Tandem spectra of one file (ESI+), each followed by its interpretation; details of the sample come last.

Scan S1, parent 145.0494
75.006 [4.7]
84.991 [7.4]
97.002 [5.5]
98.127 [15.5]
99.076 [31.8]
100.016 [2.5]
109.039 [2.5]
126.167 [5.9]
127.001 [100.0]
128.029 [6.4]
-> Ion formula probably C6H9O4+. Some main peaks are unassigned, so the spectrum may be mixed. Elutes at 8.6 min. Energy setting: 35.

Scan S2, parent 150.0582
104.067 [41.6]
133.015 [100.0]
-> The ion is C5H12NO2S+. A better scan would help confirm this. Some main peaks are unassigned, so the spectrum may be mixed. Elutes at 8.6 min. Energy setting: 35.

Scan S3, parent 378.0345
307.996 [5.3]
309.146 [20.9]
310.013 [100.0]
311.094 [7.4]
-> Reads as inorganic or metal-containing ion. A better scan would help confirm this. Confidence 0.78. Elutes at 8.6 min. Energy setting: 35.

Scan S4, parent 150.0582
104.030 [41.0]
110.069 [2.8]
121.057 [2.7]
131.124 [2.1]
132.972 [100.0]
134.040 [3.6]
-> The ion is C5H12NO2S+. A better scan would help confirm this. Some main peaks are unassigned, so the spectrum may be mixed. Elutes at 8.6 min. Energy setting: 35.

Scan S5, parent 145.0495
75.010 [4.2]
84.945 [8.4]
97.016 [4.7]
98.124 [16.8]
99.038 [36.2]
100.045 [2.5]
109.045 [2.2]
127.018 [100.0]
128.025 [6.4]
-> Ion formula probably C6H9O4+. Some main peaks are unassigned, so the spectrum may be mixed. Elutes at 8.6 min. Energy setting: 35.

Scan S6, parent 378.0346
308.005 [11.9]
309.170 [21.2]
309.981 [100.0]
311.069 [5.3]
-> Reads as inorganic or metal-containing ion. A better scan would help confirm this. Confidence 0.78. Elutes at 8.6 min. Energy setting: 35.

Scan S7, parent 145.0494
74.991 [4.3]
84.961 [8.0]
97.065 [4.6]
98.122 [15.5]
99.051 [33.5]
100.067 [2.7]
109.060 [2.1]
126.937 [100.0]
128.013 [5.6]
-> Ion formula probably C6H9O4+. A better scan would help confirm this. Some main peaks are unassigned, so the spectrum may be mixed. Elutes at 8.6 min. Energy setting: 35.

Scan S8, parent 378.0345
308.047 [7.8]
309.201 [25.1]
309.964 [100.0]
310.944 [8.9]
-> Reads as inorganic or metal-containing ion. A better scan would help confirm this. Confidence 0.78. Elutes at 8.6 min. Energy setting: 35.

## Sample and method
Listed for the study as a whole: Jatropha curcas, blank sample
Mass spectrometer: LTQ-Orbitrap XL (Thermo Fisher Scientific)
This injection: isolate: KDRI2022_SE15_JC0002; organism: Jatropha curcas; tissue: fruit
Data set: Comparison of fruit metabolites among developmental stages of Jatropha curcas
Repository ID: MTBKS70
